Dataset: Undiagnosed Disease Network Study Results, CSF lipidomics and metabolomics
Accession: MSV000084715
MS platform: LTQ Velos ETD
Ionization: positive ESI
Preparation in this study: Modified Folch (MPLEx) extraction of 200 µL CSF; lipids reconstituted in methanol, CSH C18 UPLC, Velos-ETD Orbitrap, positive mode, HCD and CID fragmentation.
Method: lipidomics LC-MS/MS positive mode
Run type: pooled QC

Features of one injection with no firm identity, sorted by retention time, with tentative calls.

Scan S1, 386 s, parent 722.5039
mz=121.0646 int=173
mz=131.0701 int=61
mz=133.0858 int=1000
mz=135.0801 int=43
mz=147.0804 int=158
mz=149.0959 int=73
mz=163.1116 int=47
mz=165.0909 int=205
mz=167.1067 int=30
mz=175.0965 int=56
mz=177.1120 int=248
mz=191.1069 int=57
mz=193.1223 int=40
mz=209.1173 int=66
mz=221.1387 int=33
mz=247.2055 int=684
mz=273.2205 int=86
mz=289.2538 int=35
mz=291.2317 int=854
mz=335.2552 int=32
[M+NH4]+ of C37H68O12; a weak lead is CCCCCCCCCc1ccc(OCCOCCOCCOCCOCCOCCOCCOCCOCCOCCOCCO)cc1 or something close to it. Class: Phenol ethers.
Structure candidates for C37H68O12 [M+NH4]+, most likely first: 0.39 CCCCCCCCCc1ccc(OCCOCCOCCOCCOCCOCCOCCOCCOCCOCCOCCO)cc1; 0.05 CCCCCCC(C)(C)c1ccc(OCCOCCOCCOCCOCCOCCOCCOCCOCCOCCOCCO)cc1; 0.05 CCC(C)CCC(CC)c1ccc(OCCOCCOCCOCCOCCOCCOCCOCCOCCOCCOCCO)cc1; 0.04 CCCCCC(C)(CC)c1ccc(OCCOCCOCCOCCOCCOCCOCCOCCOCCOCCOCCO)cc1; 0.47 other
Peaks: 291.2317 = C19H31O2+; 273.2205 = C19H29O+; 247.2055 = C17H27O+; 209.1173 = C12H17O3+; 193.1223 = C12H17O2+; 191.1069 = C12H15O2+; 177.1120 = C8H17O4+; 175.0965 = C8H15O4+; 165.0909 = C10H13O2+; 163.1116 = C11H15O+; 149.0959 = C10H13O+; 147.0804 = C10H11O+; 135.0801 = C9H11O+; 133.0858 = C6H13O3+; 131.0701 = C6H11O3+; 121.0646 = C8H9O+

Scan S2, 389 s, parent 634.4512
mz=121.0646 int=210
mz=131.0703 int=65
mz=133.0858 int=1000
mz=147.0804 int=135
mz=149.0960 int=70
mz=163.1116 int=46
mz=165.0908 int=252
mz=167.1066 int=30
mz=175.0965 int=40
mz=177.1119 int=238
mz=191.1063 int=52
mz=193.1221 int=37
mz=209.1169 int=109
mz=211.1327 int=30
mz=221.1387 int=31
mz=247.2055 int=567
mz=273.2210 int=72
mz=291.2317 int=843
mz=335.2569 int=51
[M+NH4]+ of C33H60O10; best candidate, uncertain: Nonoxynol-9, CCCCCCCCCc1ccc(OCCOCCOCCOCCOCCOCCOCCOCCOCCO)cc1. Class: Phenol ethers.
Structure candidates for C33H60O10 [M+NH4]+, most likely first: 0.52 Nonoxynol-9, CCCCCCCCCc1ccc(OCCOCCOCCOCCOCCOCCOCCOCCOCCO)cc1; 0.07 CCC(C)CCC(CC)c1ccc(OCCOCCOCCOCCOCCOCCOCCOCCOCCO)cc1; 0.06 CCC(C)CC(C)(CC)c1ccc(OCCOCCOCCOCCOCCOCCOCCOCCOCCO)cc1; 0.05 CCCCCCC(C)(C)c1ccc(OCCOCCOCCOCCOCCOCCOCCOCCOCCO)cc1; 0.30 other
Peaks: 335.2569 = C21H35O3+; 291.2317 = C19H31O2+; 273.2210 = C19H29O+; 247.2055 = C17H27O+; 209.1169 = C12H17O3+; 191.1063 = C12H15O2+; 177.1119 = C8H17O4+; 175.0965 = C8H15O4+; 165.0908 = C10H13O2+; 163.1116 = C11H15O+; 149.0960 = C10H13O+; 147.0804 = C10H11O+; 133.0858 = C6H13O3+; 131.0703 = C6H11O3+; 121.0646 = C8H9O+

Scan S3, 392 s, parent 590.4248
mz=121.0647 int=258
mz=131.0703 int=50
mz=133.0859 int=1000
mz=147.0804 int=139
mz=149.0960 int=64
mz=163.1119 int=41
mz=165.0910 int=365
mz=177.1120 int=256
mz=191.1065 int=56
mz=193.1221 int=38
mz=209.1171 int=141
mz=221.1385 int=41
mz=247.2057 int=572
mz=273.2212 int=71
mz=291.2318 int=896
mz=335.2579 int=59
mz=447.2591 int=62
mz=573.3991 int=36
[M+NH4]+ of C31H56O9; a weak lead is CCCCCCCCCc1ccc(OCCOCCOCCOCCOCCOCCOCCOCCO)cc1 or something close to it.
Structure candidates for C31H56O9 [M+NH4]+, most likely first: 0.32 CCCCCCCCCc1ccc(OCCOCCOCCOCCOCCOCCOCCOCCO)cc1; 0.06 CCCCCCC(C)(C)c1ccc(OCCOCCOCCOCCOCCOCCOCCOCCO)cc1; 0.04 CCC(C)CCC(CC)c1ccc(OCCOCCOCCOCCOCCOCCOCCOCCO)cc1; 0.04 CCCCC(CCCC)c1ccc(OCCOCCOCCOCCOCCOCCOCCOCCO)cc1; 0.03 CCCCCC(C)(CC)c1ccc(OCCOCCOCCOCCOCCOCCOCCOCCO)cc1; 0.51 other
Peaks: 447.2591 = C22H39O9+; 291.2318 = C19H31O2+; 273.2212 = C19H29O+; 247.2057 = C17H27O+; 209.1171 = C12H17O3+; 191.1065 = C12H15O2+; 165.0910 = C10H13O2+; 163.1119 = C11H15O+; 149.0960 = C10H13O+; 147.0804 = C10H11O+; 131.0703 = C6H11O3+; 121.0647 = C8H9O+

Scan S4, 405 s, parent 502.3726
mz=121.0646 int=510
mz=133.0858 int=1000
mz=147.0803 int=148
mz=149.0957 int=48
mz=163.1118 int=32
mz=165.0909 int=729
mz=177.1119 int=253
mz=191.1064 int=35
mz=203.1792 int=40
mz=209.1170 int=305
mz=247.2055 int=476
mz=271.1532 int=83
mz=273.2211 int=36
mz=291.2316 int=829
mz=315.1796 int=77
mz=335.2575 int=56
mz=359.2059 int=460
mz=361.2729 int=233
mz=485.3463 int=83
[M+NH4]+ of C27H48O7; a weak lead is CCCCCCCCCc1ccc(OCCOCCOCCOCCOCCOCCO)cc1 or something close to it. Class: Benzene and substituted derivatives.
Structure candidates for C27H48O7 [M+NH4]+, most likely first: 0.37 CCCCCCCCCc1ccc(OCCOCCOCCOCCOCCOCCO)cc1; 0.29 CCCCCCC(C)(C)c1ccc(OCCOCCOCCOCCOCCOCCO)cc1; 0.04 CCC(C)CCC(CC)c1ccc(OCCOCCOCCOCCOCCOCCO)cc1; 0.30 other
Peaks: 485.3463 = C27H49O7+; 359.2059 = C18H31O7+; 315.1796 = C16H27O6+; 271.1532 = C14H23O5+; 247.2055 = C17H27O+; 209.1170 = C12H17O3+; 203.1792 = C15H23+; 165.0909 = C10H13O2+; 149.0957 = C10H13O+; 147.0803 = C10H11O+; 121.0646 = C8H9O+

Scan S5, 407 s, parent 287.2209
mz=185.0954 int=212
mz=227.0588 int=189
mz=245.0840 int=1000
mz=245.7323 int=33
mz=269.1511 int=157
The ion is C16H31O4+. A better scan would help confirm this. Some main peaks are unassigned, so the spectrum may be mixed.

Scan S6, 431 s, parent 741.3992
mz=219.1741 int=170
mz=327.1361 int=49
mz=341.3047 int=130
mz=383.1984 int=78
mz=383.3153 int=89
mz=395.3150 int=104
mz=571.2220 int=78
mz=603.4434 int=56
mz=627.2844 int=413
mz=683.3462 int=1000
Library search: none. Candidate ion formulas, none certain: C46H53N4O5+ 0.08.

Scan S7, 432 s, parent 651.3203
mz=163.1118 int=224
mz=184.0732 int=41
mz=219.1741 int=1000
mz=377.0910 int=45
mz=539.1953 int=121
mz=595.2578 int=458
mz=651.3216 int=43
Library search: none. Candidate ion formulas, none certain: C30H51O15+ 0.89. The first would be C30H50O15 as [M+H]+. Under C30H51O15+: assigned ions: 595.2578 C26H43O15+, 539.1953 C22H35O15+, 377.0910 C11H21O14+, 219.1741 C15H23O+, 163.1118 C11H15O+. Neutral losses: C4H8 to 595.2578.

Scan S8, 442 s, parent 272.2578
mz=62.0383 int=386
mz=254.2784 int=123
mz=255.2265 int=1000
The ion is C16H34NO2+. Some main peaks are unassigned, so the spectrum may be mixed.

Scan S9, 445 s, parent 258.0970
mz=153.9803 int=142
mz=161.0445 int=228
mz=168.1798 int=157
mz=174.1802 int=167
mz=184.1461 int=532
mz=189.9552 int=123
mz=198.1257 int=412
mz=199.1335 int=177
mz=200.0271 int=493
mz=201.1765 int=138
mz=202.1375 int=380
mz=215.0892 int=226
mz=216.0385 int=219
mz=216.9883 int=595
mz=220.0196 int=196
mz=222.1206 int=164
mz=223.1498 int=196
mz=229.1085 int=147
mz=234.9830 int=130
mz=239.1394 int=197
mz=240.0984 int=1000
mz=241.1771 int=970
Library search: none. No confident formula. Neutral losses: HCl to 222.1206. Low-mass fragments fit 161.0445 C6H9O5+.

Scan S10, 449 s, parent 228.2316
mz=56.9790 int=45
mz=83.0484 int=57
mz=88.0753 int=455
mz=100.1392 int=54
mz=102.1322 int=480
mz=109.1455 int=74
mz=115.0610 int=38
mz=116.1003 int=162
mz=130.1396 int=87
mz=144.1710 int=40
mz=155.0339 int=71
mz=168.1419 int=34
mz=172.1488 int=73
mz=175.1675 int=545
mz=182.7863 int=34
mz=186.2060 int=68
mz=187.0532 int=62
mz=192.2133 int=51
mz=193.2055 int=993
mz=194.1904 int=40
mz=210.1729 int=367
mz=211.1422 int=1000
Best ion formula, uncertain: C14H30NO+. A better scan would help confirm this. Some main peaks are unassigned, so the spectrum may be mixed.

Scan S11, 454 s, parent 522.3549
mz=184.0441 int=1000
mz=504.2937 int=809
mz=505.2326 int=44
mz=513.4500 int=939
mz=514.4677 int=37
The ion is C26H53NO7P+. A better scan would help confirm this. Some main peaks are unassigned, so the spectrum may be mixed.

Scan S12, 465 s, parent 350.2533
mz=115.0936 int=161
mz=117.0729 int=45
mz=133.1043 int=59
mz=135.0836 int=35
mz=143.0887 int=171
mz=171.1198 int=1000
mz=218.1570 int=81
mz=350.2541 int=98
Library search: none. Candidate ion formulas, none certain: C18H40NOS2+ 0.12.

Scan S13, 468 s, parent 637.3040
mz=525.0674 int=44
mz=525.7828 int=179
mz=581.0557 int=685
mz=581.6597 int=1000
Best ion formula, uncertain: C33H51O8P2+. This ion alone may not settle the call. Some main peaks are unassigned, so the spectrum may be mixed.

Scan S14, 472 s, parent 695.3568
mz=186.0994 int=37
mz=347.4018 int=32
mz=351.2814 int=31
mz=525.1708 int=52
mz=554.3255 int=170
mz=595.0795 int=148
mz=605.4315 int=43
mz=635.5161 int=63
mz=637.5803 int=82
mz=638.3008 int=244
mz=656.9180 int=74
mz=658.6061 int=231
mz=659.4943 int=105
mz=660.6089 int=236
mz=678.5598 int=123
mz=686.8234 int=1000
Best ion formula, uncertain: C35H57N2O8P2+. This ion alone may not settle the call. Some main peaks are unassigned, so the spectrum may be mixed.

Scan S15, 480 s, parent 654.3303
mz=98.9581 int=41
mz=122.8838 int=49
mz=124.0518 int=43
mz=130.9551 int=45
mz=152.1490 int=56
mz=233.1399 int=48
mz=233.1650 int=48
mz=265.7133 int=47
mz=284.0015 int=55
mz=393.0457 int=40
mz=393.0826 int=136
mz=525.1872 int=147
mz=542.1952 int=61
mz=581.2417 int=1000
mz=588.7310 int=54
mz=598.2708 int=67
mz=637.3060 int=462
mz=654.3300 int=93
Likely formula C33H50O8P2 ([M+NH4]+, ion C33H54NO8P2+). A better scan would help confirm this.
Structure candidates for C33H50O8P2 [M+NH4]+, most likely first: 0.28 CC(C)(C)c1ccc(OP2(=O)OCC3(CO2)COP(=O)(Oc2ccc(C(C)(C)C)cc2C(C)(C)C)OC3)c(C(C)(C)C)c1; 0.72 other
Peaks: 654.3300 = precursor; 637.3060 = C33H51O8P2+; 581.2417 = C29H43O8P2+

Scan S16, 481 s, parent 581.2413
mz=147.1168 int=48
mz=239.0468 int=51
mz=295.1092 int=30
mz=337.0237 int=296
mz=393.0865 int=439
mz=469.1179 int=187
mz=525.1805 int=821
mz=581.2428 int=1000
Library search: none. Candidate ion formulas, none certain: C29H43O8P2+ 0.25. Neutral losses: C4H8 to 525.1805. Low-mass fragments fit 147.1168 C11H15+.

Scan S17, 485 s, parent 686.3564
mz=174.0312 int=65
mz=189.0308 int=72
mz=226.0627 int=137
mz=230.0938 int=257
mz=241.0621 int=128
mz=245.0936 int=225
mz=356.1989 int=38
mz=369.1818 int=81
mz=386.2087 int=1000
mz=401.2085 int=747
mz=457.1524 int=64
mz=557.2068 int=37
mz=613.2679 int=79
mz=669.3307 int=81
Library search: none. No confident formula.

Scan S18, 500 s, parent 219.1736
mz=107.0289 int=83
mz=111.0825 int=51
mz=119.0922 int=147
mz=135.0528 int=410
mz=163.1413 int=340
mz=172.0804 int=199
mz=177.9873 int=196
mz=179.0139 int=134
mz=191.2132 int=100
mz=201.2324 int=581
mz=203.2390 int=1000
Best ion formula, uncertain: C15H23O+. A better scan would help confirm this. Some main peaks are unassigned, so the spectrum may be mixed.

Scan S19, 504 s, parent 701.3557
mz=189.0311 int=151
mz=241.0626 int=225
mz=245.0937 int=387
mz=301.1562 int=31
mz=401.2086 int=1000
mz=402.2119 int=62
Best ion formula, uncertain: C35H59O10P2+.
Peaks: 401.2086 = C20H34O6P+; 245.0937 = C11H18O4P+; 241.0626 = C11H14O4P+; 189.0311 = C7H10O4P+

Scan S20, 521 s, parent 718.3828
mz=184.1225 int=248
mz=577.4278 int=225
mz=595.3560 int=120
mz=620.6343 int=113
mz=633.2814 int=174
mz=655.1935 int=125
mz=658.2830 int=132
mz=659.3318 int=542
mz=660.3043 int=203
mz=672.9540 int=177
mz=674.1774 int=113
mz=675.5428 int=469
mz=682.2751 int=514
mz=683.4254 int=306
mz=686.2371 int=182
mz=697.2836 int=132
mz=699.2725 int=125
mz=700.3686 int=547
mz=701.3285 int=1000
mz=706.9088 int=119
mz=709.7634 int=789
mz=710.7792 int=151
Best ion formula, uncertain: C35H62NO10P2+. This ion alone may not settle the call.

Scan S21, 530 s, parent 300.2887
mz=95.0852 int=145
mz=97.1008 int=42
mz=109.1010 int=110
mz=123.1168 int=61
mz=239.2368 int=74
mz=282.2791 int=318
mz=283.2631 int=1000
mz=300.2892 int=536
Likely Palmitoylethanolamide, CCCCCCCCCCCCCCCC(=O)NCCO or a close isomer (C18H37NO2, [M+H]+). Class: Organonitrogen compounds.
Structure candidates for C18H37NO2 [M+H]+, most likely first: 0.75 Palmitoylethanolamide, CCCCCCCCCCCCCCCC(=O)NCCO; 0.04 2-aminoethyl hexadecanoate, CCCCCCCCCCCCCCCC(=O)OCCN; 0.21 other
Peaks: 300.2892 = precursor; 283.2631 = C18H35O2+; 282.2791 = C18H36NO+; 239.2368 = C16H31O+; 123.1168 = C9H15+; 109.1010 = C8H13+; 97.1008 = C7H13+; 95.0852 = C7H11+

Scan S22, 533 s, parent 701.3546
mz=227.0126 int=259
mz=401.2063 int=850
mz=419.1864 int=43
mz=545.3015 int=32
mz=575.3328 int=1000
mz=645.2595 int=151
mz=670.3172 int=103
Best ion formula, uncertain: C35H59O10P2+. A better scan would help confirm this.
